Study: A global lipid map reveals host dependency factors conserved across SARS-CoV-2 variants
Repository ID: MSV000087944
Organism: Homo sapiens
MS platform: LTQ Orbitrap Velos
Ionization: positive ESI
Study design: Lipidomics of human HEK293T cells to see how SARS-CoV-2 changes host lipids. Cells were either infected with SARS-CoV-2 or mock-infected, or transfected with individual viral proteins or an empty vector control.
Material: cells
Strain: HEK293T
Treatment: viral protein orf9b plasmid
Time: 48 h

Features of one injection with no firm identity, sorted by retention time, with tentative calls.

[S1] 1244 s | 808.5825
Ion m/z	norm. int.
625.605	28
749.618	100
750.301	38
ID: Ion formula C44H84NNaO8P+; adduct and structure open. A better scan would help confirm this.

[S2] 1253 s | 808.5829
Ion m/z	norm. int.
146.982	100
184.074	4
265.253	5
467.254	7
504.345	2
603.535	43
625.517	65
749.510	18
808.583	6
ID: Ion formula probably C44H84NNaO8P+. Likely class: Glycerophospholipids. A better scan would help confirm this. (p = 0.75).
Peaks: 808.583: precursor | 749.510: C41H75NaO8P+ loss of C3H9N | 467.254: C23H41NaO6P+ | 265.253: C18H33O+ | 146.982: C2H5NaO4P+

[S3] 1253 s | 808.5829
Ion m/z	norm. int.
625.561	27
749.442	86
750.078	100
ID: Ion formula C44H84NNaO8P+; adduct and structure open. A better scan would help confirm this. Much of the strong signal is not assigned to this ion.

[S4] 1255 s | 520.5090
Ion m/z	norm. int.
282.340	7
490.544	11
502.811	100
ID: Ion formula probably C34H66NO2+. Much of the strong signal is not assigned to this ion.

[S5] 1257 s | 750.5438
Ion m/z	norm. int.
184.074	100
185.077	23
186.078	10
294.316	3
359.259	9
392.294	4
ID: Ion formula probably C43H77NO7P+. Likely class: Glycerophospholipids. (p = 0.82).
Peaks: 359.259: C23H35O3+ | 184.074: C5H15NO4P+

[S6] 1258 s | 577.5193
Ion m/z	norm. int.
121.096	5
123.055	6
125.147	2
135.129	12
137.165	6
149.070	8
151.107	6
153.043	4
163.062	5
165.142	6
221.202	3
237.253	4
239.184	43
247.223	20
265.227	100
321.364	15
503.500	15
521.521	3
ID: Ion formula C37H69O4+; adduct and structure open. A better scan would help confirm this. Much of the strong signal is not assigned to this ion.

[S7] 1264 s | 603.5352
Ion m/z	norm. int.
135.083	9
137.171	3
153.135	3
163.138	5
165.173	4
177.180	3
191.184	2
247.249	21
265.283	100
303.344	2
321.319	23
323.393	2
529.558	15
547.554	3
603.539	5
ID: Ion formula probably C39H71O4+. A better scan would help confirm this. Much of the strong signal is not assigned to this ion.

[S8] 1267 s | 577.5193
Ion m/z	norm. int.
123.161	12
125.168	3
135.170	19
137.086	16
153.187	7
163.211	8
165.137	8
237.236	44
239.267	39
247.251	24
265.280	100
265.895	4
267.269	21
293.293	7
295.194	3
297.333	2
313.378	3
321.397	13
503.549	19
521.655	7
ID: Ion formula probably C37H69O4+. Much of the strong signal is not assigned to this ion.
